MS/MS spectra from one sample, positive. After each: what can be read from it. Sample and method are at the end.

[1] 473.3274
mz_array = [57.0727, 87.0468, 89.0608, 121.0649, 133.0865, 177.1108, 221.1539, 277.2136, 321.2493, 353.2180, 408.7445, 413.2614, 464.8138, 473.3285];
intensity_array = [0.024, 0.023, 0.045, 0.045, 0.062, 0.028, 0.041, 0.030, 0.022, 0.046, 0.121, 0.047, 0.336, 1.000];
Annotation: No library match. No confident formula. Low-mass fragments fit 133.0865 C6H13O3+, 89.0608 C4H9O2+. Retention time: 0.8 min.

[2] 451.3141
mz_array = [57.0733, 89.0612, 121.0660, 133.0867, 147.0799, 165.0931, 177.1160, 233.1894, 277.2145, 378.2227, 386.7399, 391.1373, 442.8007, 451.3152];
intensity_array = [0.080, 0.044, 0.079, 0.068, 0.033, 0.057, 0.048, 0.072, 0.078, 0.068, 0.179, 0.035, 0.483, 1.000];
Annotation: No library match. No confident formula. Low-mass fragments fit 133.0867 C6H13O3+, 121.0660 C8H9O+. Retention time: 1.0 min.

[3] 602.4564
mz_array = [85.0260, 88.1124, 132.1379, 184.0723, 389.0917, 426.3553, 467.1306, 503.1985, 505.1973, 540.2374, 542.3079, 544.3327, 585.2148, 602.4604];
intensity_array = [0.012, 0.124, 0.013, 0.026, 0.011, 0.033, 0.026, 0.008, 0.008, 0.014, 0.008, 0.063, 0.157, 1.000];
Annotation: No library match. No confident formula. Low-mass fragments fit 132.1379 C7H18NO+, 88.1124 C5H14N+. Retention time: 1.1 min.

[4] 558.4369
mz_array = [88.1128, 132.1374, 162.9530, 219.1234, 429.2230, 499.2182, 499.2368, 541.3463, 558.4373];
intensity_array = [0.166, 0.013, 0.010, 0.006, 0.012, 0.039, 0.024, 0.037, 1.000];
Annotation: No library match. Formula candidates: C31H60NO7+ 0.10. Low-mass fragments fit 88.1128 C5H14N+. Retention time: 1.1 min.

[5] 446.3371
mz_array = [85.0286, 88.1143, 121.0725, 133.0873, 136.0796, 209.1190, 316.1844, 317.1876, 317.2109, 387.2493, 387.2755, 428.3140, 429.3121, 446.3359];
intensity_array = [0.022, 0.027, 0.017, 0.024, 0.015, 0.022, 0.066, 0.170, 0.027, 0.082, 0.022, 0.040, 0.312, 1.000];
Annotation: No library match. Formula candidates: C26H44N3O3+ 0.93. The first would be C26H43N3O3 as [M+H]+. Under C26H44N3O3+: assigned ions: 429.3121 C26H41N2O3+, 317.2109 C20H29O3+, 317.1876 C18H25N2O3+, 209.1190 C12H17O3+, 85.0286 C4H5O2+. Losses from the precursor: NH3 to 429.3121. Retention time: 1.3 min.

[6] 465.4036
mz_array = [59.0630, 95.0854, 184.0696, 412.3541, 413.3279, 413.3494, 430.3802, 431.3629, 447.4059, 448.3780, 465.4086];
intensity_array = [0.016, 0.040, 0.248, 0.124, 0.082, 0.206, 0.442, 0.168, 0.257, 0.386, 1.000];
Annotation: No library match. No confident formula. Losses from the precursor: NH3 to 448.3780. Low-mass fragments fit 95.0854 C7H11+. Retention time: 1.4 min.

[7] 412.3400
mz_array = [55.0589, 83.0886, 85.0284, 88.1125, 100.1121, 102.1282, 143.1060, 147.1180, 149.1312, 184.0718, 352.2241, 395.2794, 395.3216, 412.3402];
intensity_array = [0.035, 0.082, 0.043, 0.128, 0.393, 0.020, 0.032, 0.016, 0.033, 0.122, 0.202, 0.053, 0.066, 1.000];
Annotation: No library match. No confident formula. Low-mass fragments fit 102.1282 C6H16N+, 100.1121 C6H14N+, 88.1125 C5H14N+, 85.0284 C4H5O2+. Retention time: 1.5 min.

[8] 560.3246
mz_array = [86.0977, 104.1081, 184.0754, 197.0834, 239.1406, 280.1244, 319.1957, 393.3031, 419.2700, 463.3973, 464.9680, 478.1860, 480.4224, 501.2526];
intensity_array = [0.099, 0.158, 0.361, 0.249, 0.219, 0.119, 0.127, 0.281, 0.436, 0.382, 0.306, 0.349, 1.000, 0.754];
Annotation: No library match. No confident formula. Losses from the precursor: C3H9N to 501.2526. Low-mass fragments fit 104.1081 C5H14NO+. Retention time: 1.9 min.

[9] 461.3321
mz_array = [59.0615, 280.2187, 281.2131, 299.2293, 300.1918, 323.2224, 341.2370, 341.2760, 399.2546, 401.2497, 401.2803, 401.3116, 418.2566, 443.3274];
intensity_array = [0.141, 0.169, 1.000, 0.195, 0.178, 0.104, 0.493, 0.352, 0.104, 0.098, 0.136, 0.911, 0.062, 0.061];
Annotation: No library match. No confident formula. Losses from the precursor: C2H4O2 to 401.3116. Low-mass fragments fit 59.0615 C2H7N2+. Retention time: 2.2 min.

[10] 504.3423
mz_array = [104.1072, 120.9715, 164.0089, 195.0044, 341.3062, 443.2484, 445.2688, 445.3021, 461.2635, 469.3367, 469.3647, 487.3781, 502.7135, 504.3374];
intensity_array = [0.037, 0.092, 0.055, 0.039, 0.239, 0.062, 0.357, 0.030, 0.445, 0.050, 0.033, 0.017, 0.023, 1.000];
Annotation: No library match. No confident formula. Losses from the precursor: C3H9N to 445.2688. Low-mass fragments fit 104.1072 C5H14NO+. Retention time: 2.3 min.

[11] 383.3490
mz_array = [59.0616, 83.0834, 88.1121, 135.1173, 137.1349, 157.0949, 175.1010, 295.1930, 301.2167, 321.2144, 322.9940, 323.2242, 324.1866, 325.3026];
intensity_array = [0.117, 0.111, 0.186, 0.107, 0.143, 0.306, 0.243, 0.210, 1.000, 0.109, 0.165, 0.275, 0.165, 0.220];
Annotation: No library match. No confident formula. Low-mass fragments fit 135.1173 C10H15+, 88.1121 C5H14N+. Retention time: 2.3 min.

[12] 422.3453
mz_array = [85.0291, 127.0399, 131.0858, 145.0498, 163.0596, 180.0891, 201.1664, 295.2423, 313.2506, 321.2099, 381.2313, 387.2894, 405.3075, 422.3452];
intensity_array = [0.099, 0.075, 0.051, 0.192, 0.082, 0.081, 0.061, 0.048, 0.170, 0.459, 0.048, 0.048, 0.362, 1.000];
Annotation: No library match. No confident formula. Low-mass fragments fit 131.0858 C10H11+, 127.0399 C6H7O3+, 85.0291 C4H5O2+. Retention time: 2.3 min.

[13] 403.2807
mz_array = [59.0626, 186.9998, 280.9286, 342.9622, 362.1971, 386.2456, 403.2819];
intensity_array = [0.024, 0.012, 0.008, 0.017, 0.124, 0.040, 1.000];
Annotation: Best ion formula, uncertain: C23H40NaO4+. This ion alone may not settle the call. Retention time: 2.6 min.

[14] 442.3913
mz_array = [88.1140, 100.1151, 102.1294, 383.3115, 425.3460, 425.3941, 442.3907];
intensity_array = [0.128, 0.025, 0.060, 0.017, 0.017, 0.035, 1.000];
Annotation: Best ion formula, uncertain: C26H52NO4+. A better scan would help confirm this. Retention time: 2.8 min.

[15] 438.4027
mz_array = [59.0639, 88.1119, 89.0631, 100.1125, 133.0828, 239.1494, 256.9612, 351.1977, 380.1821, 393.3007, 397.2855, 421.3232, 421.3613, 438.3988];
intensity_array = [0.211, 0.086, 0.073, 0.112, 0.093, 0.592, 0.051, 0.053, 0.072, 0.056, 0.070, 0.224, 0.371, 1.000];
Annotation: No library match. No confident formula. Low-mass fragments fit 100.1125 C6H14N+, 88.1119 C5H14N+. Retention time: 3.0 min.

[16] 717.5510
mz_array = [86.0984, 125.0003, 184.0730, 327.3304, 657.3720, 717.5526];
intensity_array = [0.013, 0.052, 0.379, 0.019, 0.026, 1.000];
ann = ["", "C2H6O4P+", "C5H15NO4P+", "", "", "C39H78N2O7P+ precursor"]
Annotation: Best ion formula, uncertain: C39H78N2O7P+. Retention time: 3.4 min.

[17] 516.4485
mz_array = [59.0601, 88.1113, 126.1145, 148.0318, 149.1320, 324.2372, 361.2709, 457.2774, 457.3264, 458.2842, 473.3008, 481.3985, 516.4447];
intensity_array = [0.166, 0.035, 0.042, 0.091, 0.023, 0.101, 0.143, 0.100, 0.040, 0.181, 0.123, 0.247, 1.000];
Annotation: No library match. No confident formula. Low-mass fragments fit 149.1320 C11H17+, 59.0601 C2H7N2+. Retention time: 3.6 min.

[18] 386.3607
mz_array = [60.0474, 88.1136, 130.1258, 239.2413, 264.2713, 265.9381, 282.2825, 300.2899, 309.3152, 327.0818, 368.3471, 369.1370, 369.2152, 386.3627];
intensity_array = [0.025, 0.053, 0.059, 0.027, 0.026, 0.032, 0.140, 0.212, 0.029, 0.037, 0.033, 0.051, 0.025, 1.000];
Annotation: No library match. No confident formula. Retention time: 3.9 min.

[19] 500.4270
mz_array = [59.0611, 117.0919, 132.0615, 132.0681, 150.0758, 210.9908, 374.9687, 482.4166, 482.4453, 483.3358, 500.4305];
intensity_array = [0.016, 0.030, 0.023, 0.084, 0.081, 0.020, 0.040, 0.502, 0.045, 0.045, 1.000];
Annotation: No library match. No confident formula. Losses from the precursor: H2O to 482.4166. Low-mass fragments fit 117.0919 C6H13O2+. Retention time: 4.1 min.

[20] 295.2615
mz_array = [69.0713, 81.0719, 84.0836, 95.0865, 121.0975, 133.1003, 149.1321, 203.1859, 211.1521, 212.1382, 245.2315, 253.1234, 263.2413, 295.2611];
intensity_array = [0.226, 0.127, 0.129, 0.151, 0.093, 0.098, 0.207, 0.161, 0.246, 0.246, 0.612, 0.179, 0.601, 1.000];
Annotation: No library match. No confident formula. Low-mass fragments fit 149.1321 C11H17+, 95.0865 C7H11+. Retention time: 4.1 min.

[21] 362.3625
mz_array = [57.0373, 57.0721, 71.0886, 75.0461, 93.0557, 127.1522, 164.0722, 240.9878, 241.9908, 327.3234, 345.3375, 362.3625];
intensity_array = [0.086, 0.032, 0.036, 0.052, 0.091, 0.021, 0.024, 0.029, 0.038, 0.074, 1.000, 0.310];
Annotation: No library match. No confident formula. Losses from the precursor: NH3 to 345.3375. Low-mass fragments fit 93.0557 C3H9O3+. Retention time: 4.3 min.

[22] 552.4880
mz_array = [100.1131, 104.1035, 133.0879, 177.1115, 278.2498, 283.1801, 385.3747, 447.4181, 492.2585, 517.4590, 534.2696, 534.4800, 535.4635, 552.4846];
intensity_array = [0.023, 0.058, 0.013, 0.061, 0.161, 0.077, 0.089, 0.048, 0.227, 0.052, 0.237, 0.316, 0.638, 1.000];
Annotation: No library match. No confident formula. Losses from the precursor: NH3 to 535.4635, H2O to 534.4800. Retention time: 4.4 min.

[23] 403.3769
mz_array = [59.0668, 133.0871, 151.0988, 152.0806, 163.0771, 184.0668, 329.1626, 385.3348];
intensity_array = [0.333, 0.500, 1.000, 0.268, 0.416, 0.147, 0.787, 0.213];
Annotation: Best ion formula, uncertain: C24H51O4+. Retention time: 4.7 min.

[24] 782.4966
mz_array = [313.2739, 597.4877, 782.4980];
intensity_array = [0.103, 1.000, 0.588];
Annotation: Best ion formula, uncertain: C42H73NO10P+. Retention time: 4.8 min.

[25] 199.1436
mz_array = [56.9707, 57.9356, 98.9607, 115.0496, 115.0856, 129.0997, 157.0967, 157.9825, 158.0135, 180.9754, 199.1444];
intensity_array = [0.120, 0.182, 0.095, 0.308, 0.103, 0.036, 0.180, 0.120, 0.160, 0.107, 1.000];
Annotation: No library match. No confident formula. Losses from the precursor: C3H6 to 157.0967. Low-mass fragments fit 115.0496 C4H7N2O2+. Retention time: 4.9 min.

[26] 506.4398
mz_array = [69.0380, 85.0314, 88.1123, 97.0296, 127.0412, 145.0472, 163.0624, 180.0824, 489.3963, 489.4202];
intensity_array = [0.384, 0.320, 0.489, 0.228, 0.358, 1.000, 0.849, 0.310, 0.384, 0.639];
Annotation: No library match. No confident formula. Low-mass fragments fit 97.0296 C5H5O2+, 88.1123 C5H14N+. Retention time: 5.1 min.

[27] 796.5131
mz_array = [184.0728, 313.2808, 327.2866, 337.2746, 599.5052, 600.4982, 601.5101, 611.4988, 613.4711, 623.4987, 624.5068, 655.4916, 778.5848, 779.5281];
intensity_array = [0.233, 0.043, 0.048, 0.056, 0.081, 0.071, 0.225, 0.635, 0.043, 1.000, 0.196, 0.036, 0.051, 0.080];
ann = ["C5H15NO4P+", "", "", "C21H37O3+", "C39H67O4+", "C38H66NO4+", "", "", "", "", "", "", "", ""]
Annotation: Likely the lipid PS 37:5 (C43H74NO10P, [M+H]+). (p = 0.87). Retention time: 5.2 min.

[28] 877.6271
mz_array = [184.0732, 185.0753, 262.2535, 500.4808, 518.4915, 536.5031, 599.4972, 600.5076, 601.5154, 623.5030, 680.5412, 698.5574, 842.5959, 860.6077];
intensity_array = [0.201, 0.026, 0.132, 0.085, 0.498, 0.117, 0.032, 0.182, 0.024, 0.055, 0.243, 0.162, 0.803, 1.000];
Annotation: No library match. No confident formula. Losses from the precursor: NH3 to 860.6077, H2O + NH3 to 842.5959. Retention time: 5.3 min.

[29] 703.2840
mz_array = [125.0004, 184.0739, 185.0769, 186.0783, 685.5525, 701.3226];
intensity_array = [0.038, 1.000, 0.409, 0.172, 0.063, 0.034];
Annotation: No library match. Formula candidates: C36H42F3N2O9+ 0.81. The first would be C36H41F3N2O9 as [M+H]+. Retention time: 5.3 min.

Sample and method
Source: Mus musculus
Health: diabetic
Material: kidney
Genotype: db/db
Enos background: +/+
Study: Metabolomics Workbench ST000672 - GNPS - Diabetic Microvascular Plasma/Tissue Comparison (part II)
